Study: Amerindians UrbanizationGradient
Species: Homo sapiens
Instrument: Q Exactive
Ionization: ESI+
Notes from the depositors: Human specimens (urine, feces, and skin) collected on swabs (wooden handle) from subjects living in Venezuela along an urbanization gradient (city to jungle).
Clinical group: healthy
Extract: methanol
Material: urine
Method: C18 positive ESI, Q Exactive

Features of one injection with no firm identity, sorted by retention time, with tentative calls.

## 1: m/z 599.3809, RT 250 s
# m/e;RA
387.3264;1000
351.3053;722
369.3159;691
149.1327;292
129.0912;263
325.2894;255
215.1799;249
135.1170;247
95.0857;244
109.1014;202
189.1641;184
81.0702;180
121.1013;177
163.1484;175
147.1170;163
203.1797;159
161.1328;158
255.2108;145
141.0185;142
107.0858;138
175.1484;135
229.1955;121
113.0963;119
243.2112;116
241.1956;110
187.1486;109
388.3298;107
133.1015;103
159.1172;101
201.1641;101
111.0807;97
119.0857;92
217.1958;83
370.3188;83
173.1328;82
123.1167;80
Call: Likely formula C32H54O10 ([M+H]+, ion C32H55O10+). Class: Steroids and steroid derivatives. (p = 0.80).
Peaks: m/z 81.0702 C6H9+; m/z 95.0857 C7H11+; m/z 107.0858 C8H11+; m/z 109.1014 C8H13+; m/z 111.0807 C7H11O+; m/z 113.0963 C7H13O+; m/z 119.0857 C9H11+; m/z 121.1013 C9H13+; m/z 123.1167 C9H15+; m/z 129.0912 C7H13O2+; m/z 133.1015 C10H13+; m/z 135.1170 C10H15+; m/z 141.0185 C6H5O4+; m/z 147.1170 C11H15+; m/z 149.1327 C11H17+; m/z 159.1172 C12H15+; m/z 161.1328 C12H17+; m/z 163.1484 C12H19+; m/z 173.1328 C13H17+; m/z 175.1484 C13H19+; m/z 187.1486 C14H19+; m/z 189.1641 C14H21+; m/z 201.1641 C15H21+; m/z 203.1797 C15H23+; m/z 215.1799 C16H23+; m/z 217.1958 C16H25+; m/z 229.1955 C17H25+; m/z 241.1956 C18H25+; m/z 243.2112 C18H27+; m/z 255.2108 C19H27+; m/z 325.2894 C24H37+; m/z 369.3159 C26H41O+; m/z 387.3264 C26H43O2+

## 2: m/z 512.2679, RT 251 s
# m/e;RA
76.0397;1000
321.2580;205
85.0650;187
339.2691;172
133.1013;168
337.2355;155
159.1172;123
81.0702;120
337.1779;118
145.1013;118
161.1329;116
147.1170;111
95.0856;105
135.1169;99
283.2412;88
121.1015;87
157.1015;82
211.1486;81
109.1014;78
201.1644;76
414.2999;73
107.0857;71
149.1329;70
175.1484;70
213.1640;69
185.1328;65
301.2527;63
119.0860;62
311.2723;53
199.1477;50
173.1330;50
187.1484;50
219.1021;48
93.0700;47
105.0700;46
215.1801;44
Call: Likely formula C26H41NO7S ([M+H]+, ion C26H42NO7S+). Class: Steroids and steroid derivatives. (p = 0.71).
Possible structures (probability): CC(CCC(=O)NCC(=O)O)C1CCC2C3CC=C4CC(OS(=O)(=O)O)CCC4(C)C3CCC12C as [M+H]+, p=0.27; CC(CCC(=O)NCC(=O)O)C1CCC2C3C(O)CC4CC(OS(=O)(=O)O)CCC4(C)C3CCC12C as [M+H-H2O]+, p=0.05; none of these, p=0.68
Peaks: m/z 76.0397 C2H6NO2+; m/z 81.0702 C6H9+; m/z 85.0650 C5H9O+; m/z 93.0700 C7H9+; m/z 95.0856 C7H11+; m/z 105.0700 C8H9+; m/z 107.0857 C8H11+; m/z 109.1014 C8H13+; m/z 119.0860 C9H11+; m/z 121.1015 C9H13+; m/z 133.1013 C10H13+; m/z 135.1169 C10H15+; m/z 145.1013 C11H13+; m/z 147.1170 C11H15+; m/z 149.1329 C11H17+; m/z 157.1015 C12H13+; m/z 159.1172 C12H15+; m/z 161.1329 C12H17+; m/z 173.1330 C13H17+; m/z 175.1484 C13H19+; m/z 185.1328 C14H17+; m/z 187.1484 C14H19+; m/z 199.1477 C15H19+; m/z 201.1644 C15H21+; m/z 211.1486 C16H19+; m/z 213.1640 C16H21+; m/z 215.1801 C16H23+; m/z 219.1021 C13H15O3+; m/z 283.2412 C21H31+; m/z 301.2527 C21H33O+; m/z 311.2723 C23H35+; m/z 321.2580 C24H33+; m/z 339.2691 C24H35O+; m/z 414.2999 C26H40NO3+ loss of H2O4S

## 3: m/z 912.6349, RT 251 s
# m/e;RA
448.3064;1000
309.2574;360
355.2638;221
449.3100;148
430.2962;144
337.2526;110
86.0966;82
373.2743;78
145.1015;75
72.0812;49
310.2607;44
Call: Likely formula C26H41NO5 ([2M+NH4]+, ion C52H86N3O10+). Class: Steroids and steroid derivatives. Another ion of the same compound would help confirm this. (p = 0.81).
Peaks: m/z 72.0812 C4H10N+; m/z 86.0966 C5H12N+; m/z 145.1015 C11H13+; m/z 309.2574 C23H33+; m/z 337.2526 C24H33O+; m/z 355.2638 C24H35O2+; m/z 373.2743 C24H37O3+; m/z 430.2962 C26H40NO4+; m/z 448.3064 C26H42NO5+

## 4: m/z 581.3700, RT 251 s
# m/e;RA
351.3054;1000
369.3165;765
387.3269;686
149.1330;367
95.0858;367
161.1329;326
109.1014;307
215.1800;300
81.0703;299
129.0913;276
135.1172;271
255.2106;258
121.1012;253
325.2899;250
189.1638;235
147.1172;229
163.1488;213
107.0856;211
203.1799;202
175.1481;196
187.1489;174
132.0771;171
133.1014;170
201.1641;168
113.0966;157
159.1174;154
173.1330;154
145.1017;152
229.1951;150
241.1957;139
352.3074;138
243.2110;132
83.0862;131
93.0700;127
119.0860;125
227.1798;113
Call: Tentative composition C32H53O9+. Another ion of the same compound would help confirm this. (p = 0.88).
Peaks: m/z 81.0703 C6H9+; m/z 83.0862 C6H11+; m/z 93.0700 C7H9+; m/z 95.0858 C7H11+; m/z 107.0856 C8H11+; m/z 109.1014 C8H13+; m/z 113.0966 C7H13O+; m/z 119.0860 C9H11+; m/z 121.1012 C9H13+; m/z 129.0913 C7H13O2+; m/z 133.1014 C10H13+; m/z 135.1172 C10H15+; m/z 145.1017 C11H13+; m/z 147.1172 C11H15+; m/z 149.1330 C11H17+; m/z 159.1174 C12H15+; m/z 161.1329 C12H17+; m/z 163.1488 C12H19+; m/z 173.1330 C13H17+; m/z 175.1481 C13H19+; m/z 187.1489 C14H19+; m/z 189.1638 C14H21+; m/z 201.1641 C15H21+; m/z 203.1799 C15H23+; m/z 215.1800 C16H23+; m/z 227.1798 C17H23+; m/z 229.1951 C17H25+; m/z 241.1957 C18H25+; m/z 243.2110 C18H27+; m/z 255.2106 C19H27+; m/z 325.2899 C24H37+; m/z 351.3054 C26H39+; m/z 369.3165 C26H41O+; m/z 387.3269 C26H43O2+

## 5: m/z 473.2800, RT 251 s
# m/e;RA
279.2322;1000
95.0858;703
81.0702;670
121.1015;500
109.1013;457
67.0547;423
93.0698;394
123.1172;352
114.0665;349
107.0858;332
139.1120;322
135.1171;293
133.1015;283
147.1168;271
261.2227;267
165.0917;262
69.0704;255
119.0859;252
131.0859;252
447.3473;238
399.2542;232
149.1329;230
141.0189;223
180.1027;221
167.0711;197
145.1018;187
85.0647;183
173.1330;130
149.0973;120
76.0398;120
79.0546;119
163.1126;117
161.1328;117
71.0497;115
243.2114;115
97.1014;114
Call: By mass alone: 173.1330 C13H17+, 163.1126 C11H15O+, 161.1328 C12H17+, 149.1329 C11H17+, 147.1168 C11H15+, 145.1018 C11H13+, 141.0189 C6H5O4+, 135.1171 C10H15+, 133.1015 C10H13+, 131.0859 C10H11+, 123.1172 C9H15+, 121.1015 C9H13+, 119.0859 C9H11+, 109.1013 C8H13+, 107.0858 C8H11+, 97.1014 C7H13+, 95.0858 C7H11+, 93.0698 C7H9+, 81.0702 C6H9+, 79.0546 C6H7+, 76.0398 C2H6NO2+, 71.0497 C4H7O+, 69.0704 C5H9+, 67.0547 C5H7+. Ranked ion formulas (unconfirmed): C30H37N2O3+ 0.21. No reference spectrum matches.

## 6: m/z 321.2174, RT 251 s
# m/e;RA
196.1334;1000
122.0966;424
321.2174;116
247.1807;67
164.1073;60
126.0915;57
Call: Likely formula C18H28N2O3 ([M+H]+, ion C18H29N2O3+). (p = 0.86).
Peaks: m/z 122.0966 C8H12N+; m/z 126.0915 C7H12NO+; m/z 164.1073 C10H14NO+; m/z 196.1334 C11H18NO2+; m/z 247.1807 C15H23N2O+ loss of C3H6O2; m/z 321.2174 C18H29N2O3+ (precursor)

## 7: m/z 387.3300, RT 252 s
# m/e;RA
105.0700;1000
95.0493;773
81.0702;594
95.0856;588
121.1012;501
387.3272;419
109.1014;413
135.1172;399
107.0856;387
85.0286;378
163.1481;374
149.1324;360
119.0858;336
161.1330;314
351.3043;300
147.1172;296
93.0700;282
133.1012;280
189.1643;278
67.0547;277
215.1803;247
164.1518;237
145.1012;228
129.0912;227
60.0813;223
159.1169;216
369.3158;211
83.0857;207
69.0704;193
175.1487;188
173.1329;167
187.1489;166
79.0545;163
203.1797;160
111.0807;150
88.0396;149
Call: By mass alone: 173.1329 C13H17+, 163.1481 C12H19+, 161.1330 C12H17+, 159.1169 C12H15+, 149.1324 C11H17+, 147.1172 C11H15+, 145.1012 C11H13+, 135.1172 C10H15+, 133.1012 C10H13+, 121.1012 C9H13+, 119.0858 C9H11+, 111.0807 C7H11O+, 109.1014 C8H13+, 107.0856 C8H11+, 105.0700 C8H9+, 95.0856 C7H11+, 93.0700 C7H9+, 88.0396 C3H6NO2+, 85.0286 C4H5O2+, 83.0857 C6H11+, 81.0702 C6H9+, 79.0545 C6H7+, 69.0704 C5H9+, 67.0547 C5H7+, 60.0813 C3H10N+. Often a marker: 85.0286 (the acylcarnitine marker); isomers are possible. No formula scored well. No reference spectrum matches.

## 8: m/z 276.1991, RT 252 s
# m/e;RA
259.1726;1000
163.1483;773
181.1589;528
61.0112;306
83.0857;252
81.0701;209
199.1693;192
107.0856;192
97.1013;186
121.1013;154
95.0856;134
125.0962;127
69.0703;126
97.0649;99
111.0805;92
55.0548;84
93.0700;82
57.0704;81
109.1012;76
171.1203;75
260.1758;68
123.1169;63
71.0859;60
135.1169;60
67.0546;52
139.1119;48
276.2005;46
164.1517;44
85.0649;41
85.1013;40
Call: Precursor loses NH3 to 259.1726. Ranked ion formulas (unconfirmed): C14H30NO2S+ 0.90. Top candidate: [M+H]+ of C14H29NO2S. Assuming C14H30NO2S+: main product ions: 259.1726 C14H27O2S+, 199.1693 C12H23O2+, 181.1589 C12H21O+, 171.1203 C10H19S+, 163.1483 C12H19+, 139.1119 C9H15O+, 135.1169 C10H15+, 125.0962 C8H13O+, 123.1169 C9H15+, 121.1013 C9H13+, 111.0805 C7H11O+, 109.1012 C8H13+, 107.0856 C8H11+, 97.1013 C7H13+, 97.0649 C6H9O+, 95.0856 C7H11+, 93.0700 C7H9+, 85.1013 C6H13+, 85.0649 C5H9O+, 83.0857 C6H11+, 81.0701 C6H9+, 71.0859 C5H11+, 69.0703 C5H9+, 67.0546 C5H7+, 61.0112 C2H5S+, 57.0704 C4H9+, 55.0548 C4H7+. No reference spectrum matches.

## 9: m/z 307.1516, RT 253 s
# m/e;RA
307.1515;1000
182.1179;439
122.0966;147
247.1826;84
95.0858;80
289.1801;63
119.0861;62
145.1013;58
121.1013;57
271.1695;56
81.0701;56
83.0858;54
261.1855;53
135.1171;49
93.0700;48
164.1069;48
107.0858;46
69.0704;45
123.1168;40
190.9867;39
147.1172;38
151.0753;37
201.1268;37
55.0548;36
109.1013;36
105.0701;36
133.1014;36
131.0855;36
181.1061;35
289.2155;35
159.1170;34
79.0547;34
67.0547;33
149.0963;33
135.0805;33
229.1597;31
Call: Likely formula C15H24O5 ([M+Na]+, ion C15H24NaO5+).

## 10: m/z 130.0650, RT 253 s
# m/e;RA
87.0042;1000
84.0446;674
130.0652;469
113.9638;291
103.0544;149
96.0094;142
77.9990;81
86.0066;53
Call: Tentative composition C9H8N+. May be an in-source fragment. Some main peaks are unassigned, so the spectrum may be mixed.

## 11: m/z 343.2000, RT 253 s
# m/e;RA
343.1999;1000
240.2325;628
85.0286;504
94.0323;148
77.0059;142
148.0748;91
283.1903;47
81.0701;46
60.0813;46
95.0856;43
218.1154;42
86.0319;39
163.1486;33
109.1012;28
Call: Tentative composition C18H28N2NaO3+. Another ion of the same compound would help confirm this.

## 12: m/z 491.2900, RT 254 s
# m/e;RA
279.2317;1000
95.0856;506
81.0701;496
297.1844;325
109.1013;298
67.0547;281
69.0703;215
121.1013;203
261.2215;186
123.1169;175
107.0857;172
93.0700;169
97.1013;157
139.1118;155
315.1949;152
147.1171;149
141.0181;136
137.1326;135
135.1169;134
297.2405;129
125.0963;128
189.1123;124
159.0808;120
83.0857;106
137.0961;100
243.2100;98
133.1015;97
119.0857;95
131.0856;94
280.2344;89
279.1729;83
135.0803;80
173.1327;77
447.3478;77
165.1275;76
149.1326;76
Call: By mass alone: 173.1327 C13H17+, 149.1326 C11H17+, 147.1171 C11H15+, 137.1326 C10H17+, 135.1169 C10H15+, 133.1015 C10H13+, 131.0856 C10H11+, 123.1169 C9H15+, 121.1013 C9H13+, 119.0857 C9H11+, 109.1013 C8H13+, 107.0857 C8H11+, 97.1013 C7H13+, 95.0856 C7H11+, 93.0700 C7H9+, 83.0857 C6H11+, 81.0701 C6H9+, 69.0703 C5H9+, 67.0547 C5H7+. Ranked ion formulas (unconfirmed): C30H39N2O4+ 0.34. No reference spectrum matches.

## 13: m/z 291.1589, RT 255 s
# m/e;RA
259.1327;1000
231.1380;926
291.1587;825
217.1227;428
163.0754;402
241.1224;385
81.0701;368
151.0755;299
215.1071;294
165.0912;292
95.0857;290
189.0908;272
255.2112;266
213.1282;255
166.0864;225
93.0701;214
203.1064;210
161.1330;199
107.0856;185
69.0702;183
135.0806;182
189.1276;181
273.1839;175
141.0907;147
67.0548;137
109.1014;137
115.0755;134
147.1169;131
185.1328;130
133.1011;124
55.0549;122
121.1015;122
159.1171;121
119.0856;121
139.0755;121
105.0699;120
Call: Likely formula C17H22O4 ([M+H]+, ion C17H23O4+). (p = 0.74).
Possible structures for C17H22O4 [M+H]+ (probability): COC(=O)CCC(C)=CCC1=C(C)C(=O)C(C)=C(C)C1=O, p=0.25; CC(=CCCC(=O)O)CCC1=C(C)C(=O)C(C)=C(C)C1=O, p=0.05; COC(=O)C1CCC(C2=C(C)C(=O)C(C)=C(C)C2=O)CC1, p=0.04; none of these, p=0.66
Peaks: m/z 55.0549 C4H7+; m/z 67.0548 C5H7+; m/z 69.0702 C5H9+; m/z 81.0701 C6H9+; m/z 93.0701 C7H9+; m/z 95.0857 C7H11+; m/z 105.0699 C8H9+; m/z 107.0856 C8H11+; m/z 109.1014 C8H13+; m/z 115.0755 C6H11O2+; m/z 119.0856 C9H11+; m/z 121.1015 C9H13+; m/z 133.1011 C10H13+; m/z 135.0806 C9H11O+; m/z 139.0755 C8H11O2+; m/z 141.0907 C8H13O2+; m/z 147.1169 C11H15+; m/z 151.0755 C9H11O2+; m/z 159.1171 C12H15+; m/z 161.1330 C12H17+; m/z 163.0754 C10H11O2+; m/z 165.0912 C10H13O2+; m/z 185.1328 C14H17+; m/z 189.0908 C12H13O2+; m/z 189.1276 C13H17O+; m/z 203.1064 C13H15O2+ loss of C4H8O2; m/z 213.1282 C15H17O+ loss of C2H6O3; m/z 215.1071 C14H15O2+ loss of C3H8O2; m/z 217.1227 C14H17O2+ loss of C3H6O2; m/z 231.1380 C15H19O2+ loss of C2H4O2; m/z 241.1224 C16H17O2+ loss of CH6O2; m/z 259.1327 C16H19O3+ loss of CH4O; m/z 291.1587 C17H23O4+ (precursor)

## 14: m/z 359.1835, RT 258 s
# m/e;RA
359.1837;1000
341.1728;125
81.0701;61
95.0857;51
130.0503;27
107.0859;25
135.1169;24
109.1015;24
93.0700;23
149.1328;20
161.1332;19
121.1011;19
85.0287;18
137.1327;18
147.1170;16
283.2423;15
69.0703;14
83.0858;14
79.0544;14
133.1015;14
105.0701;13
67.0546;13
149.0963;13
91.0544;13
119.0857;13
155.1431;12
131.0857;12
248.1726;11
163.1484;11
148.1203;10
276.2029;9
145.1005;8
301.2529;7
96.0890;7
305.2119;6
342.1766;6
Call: Likely formula C19H28O5 ([M+Na]+, ion C19H28NaO5+). (p = 0.73).
Peaks: m/z 67.0546 C5H7+; m/z 69.0703 C5H9+; m/z 79.0544 C6H7+; m/z 81.0701 C6H9+; m/z 83.0858 C6H11+; m/z 85.0287 C4H5O2+; m/z 91.0544 C7H7+; m/z 93.0700 C7H9+; m/z 95.0857 C7H11+; m/z 105.0701 C8H9+; m/z 107.0859 C8H11+; m/z 109.1015 C8H13+; m/z 119.0857 C9H11+; m/z 121.1011 C9H13+; m/z 131.0857 C10H11+; m/z 133.1015 C10H13+; m/z 135.1169 C10H15+; m/z 137.1327 C10H17+; m/z 145.1005 C11H13+; m/z 147.1170 C11H15+; m/z 149.0963 C10H13O+; m/z 149.1328 C11H17+; m/z 155.1431 C10H19O+; m/z 161.1332 C12H17+; m/z 163.1484 C12H19+; m/z 341.1728 C19H26NaO4+ loss of H2O; m/z 359.1837 C19H28NaO5+ (precursor)

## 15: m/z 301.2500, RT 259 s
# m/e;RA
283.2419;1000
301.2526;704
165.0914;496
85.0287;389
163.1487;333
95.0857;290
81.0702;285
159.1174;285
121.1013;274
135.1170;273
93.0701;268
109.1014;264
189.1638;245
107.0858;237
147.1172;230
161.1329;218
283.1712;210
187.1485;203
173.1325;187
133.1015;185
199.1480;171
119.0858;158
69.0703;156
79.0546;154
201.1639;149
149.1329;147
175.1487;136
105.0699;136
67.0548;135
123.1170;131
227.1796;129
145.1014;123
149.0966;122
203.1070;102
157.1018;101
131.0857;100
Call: Tentative composition C21H33O+. (p = 0.76).
Peaks: m/z 67.0548 C5H7+; m/z 69.0703 C5H9+; m/z 79.0546 C6H7+; m/z 81.0702 C6H9+; m/z 93.0701 C7H9+; m/z 95.0857 C7H11+; m/z 105.0699 C8H9+; m/z 107.0858 C8H11+; m/z 109.1014 C8H13+; m/z 119.0858 C9H11+; m/z 121.1013 C9H13+; m/z 123.1170 C9H15+; m/z 131.0857 C10H11+; m/z 133.1015 C10H13+; m/z 135.1170 C10H15+; m/z 145.1014 C11H13+; m/z 147.1172 C11H15+; m/z 149.0966 C10H13O+; m/z 149.1329 C11H17+; m/z 157.1018 C12H13+; m/z 159.1174 C12H15+; m/z 161.1329 C12H17+; m/z 163.1487 C12H19+; m/z 173.1325 C13H17+; m/z 175.1487 C13H19+; m/z 187.1485 C14H19+; m/z 189.1638 C14H21+; m/z 199.1480 C15H19+; m/z 201.1639 C15H21+; m/z 227.1796 C17H23+ loss of C4H10O; m/z 283.2419 C21H31+ loss of H2O; m/z 301.2526 C21H33O+ (precursor)
